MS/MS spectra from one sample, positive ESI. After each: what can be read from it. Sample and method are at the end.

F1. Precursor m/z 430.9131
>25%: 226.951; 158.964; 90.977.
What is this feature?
Reads as salt cluster ion (C6H6O12Na7+). tR 9.5 min.

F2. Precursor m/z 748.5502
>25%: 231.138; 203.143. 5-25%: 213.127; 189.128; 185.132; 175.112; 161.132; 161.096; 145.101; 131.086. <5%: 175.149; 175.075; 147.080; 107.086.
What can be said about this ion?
Tentative formulas, best first: C47H74NO6+ (score 0.69, explains 91%); C40H79NO9P+ (score 0.12, explains 94%). Assuming C47H74NO6+: main product ions: 231.138 C15H19O2+, 213.127 C15H17O+, 203.143 C14H19O+, 189.128 C13H17O+, 185.132 C14H17+, 175.112 C12H15O+, 161.132 C12H17+, 161.096 C11H13O+, 147.080 C10H11O+, 145.101 C11H13+, 131.086 C10H11+. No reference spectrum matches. tR 9.5 min.

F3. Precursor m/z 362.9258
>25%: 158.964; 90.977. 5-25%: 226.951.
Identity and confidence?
Reads as salt cluster ion (C5H5O10Na6+). tR 9.6 min.

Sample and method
Source: Stachytarpheta cayennensis
Acquired on: Q Exactive
Extract: methanol-water (4:1)
Material: plant
Latitude and longitude as deposited: 21.62 N, 158.02 W
Method: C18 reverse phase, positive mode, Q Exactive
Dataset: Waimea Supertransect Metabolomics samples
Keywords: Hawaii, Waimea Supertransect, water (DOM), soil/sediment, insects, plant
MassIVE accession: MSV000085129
